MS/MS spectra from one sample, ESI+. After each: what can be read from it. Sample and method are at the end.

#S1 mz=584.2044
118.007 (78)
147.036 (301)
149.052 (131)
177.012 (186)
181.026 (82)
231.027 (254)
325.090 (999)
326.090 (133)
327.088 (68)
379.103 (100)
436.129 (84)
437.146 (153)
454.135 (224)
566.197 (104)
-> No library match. Formula candidates: C26H32F2N3O10+, score 0.14. It comes off at 1.7 min.

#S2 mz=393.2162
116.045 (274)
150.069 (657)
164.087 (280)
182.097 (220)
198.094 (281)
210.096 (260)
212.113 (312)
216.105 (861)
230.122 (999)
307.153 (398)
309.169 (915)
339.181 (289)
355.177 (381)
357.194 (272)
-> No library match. No formula scored well. Losses from the precursor: 2 H2O to 357.194. It comes off at 1.4 min.

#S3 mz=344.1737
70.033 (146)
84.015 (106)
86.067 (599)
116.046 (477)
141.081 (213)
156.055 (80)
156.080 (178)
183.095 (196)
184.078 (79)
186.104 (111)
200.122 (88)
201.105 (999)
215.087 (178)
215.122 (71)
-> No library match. No formula scored well. By mass alone: 156.080 C11H10N+, 156.055 C9H6N3+. It comes off at 2.2 min.

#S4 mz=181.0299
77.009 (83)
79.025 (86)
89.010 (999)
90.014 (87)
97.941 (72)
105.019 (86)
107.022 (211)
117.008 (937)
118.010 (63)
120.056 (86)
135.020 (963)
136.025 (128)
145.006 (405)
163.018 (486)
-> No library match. No formula scored well. Losses from the precursor: H2O to 163.018. By mass alone: 105.019 C3H5O4+. It comes off at 2.1 min.

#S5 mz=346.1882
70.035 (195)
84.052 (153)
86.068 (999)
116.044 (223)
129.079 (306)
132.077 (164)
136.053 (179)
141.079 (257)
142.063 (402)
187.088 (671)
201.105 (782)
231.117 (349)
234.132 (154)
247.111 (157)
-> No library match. No formula scored well. It comes off at 2.5 min.

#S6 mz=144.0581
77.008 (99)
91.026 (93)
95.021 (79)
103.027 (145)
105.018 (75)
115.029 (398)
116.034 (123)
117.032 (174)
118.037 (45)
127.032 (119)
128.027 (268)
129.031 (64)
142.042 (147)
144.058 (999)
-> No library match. No formula scored well. Losses from the precursor: NH3 to 127.032. It comes off at 1.7 min.

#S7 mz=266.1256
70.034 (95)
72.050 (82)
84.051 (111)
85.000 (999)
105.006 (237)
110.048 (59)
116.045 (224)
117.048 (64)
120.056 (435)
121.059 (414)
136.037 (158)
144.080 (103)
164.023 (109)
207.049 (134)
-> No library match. No formula scored well. By mass alone: 144.080 C10H10N+, 120.056 C6H6N3+. It comes off at 2.3 min.

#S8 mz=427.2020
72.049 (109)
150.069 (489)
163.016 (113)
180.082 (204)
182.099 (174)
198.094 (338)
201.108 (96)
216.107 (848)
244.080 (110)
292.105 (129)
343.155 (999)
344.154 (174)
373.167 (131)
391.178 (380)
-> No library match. No formula scored well. Losses from the precursor: 2 H2O to 391.178. It comes off at 2.1 min.

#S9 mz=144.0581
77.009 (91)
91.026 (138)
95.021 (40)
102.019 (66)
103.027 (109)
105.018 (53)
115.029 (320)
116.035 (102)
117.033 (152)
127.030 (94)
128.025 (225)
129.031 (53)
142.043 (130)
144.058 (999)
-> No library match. No formula scored well. It comes off at 1.6 min.

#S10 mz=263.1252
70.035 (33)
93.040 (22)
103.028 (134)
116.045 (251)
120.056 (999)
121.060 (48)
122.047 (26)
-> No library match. No formula scored well. It comes off at 2.4 min.

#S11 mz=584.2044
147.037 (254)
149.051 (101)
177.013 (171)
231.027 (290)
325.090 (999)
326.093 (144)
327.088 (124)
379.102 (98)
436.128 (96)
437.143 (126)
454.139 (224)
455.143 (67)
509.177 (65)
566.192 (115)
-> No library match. Formula candidates: C27H35N3NaO8S+, score 0.10. Losses from the precursor: H2O to 566.192. It comes off at 1.8 min.

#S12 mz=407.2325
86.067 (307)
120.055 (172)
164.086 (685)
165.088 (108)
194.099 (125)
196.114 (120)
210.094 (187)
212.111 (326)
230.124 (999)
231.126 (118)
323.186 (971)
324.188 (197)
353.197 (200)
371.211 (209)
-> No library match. No formula scored well. Losses from the precursor: 2 H2O to 371.211. By mass alone: 120.055 C6H6N3+. It comes off at 2.5 min.

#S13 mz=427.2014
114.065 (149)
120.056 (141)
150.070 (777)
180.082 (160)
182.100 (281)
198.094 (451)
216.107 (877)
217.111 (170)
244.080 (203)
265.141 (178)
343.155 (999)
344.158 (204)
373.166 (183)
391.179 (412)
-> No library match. No formula scored well. Losses from the precursor: 2 H2O to 391.179. By mass alone: 120.056 C6H6N3+. It comes off at 2.1 min.

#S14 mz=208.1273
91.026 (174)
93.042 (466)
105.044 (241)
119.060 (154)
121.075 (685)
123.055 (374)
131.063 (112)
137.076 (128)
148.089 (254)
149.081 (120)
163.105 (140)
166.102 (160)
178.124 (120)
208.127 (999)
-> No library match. No formula scored well. Losses from the precursor: CH3NO to 163.105. It comes off at 1.4 min.

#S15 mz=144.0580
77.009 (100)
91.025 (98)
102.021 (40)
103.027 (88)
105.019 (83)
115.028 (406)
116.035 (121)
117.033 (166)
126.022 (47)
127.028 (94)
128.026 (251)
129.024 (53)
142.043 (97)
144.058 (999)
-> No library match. No formula scored well. It comes off at 1.6 min.

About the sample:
Study organism: Several mushrooms species
Mass spectrometer: impact HD
Extract: methanol
Material: mushroom fruiting body tissue
Setting: wild collected, mushroom festival, rural
Project: Mount Pisgah Mushrooms 2019 Samples
Repository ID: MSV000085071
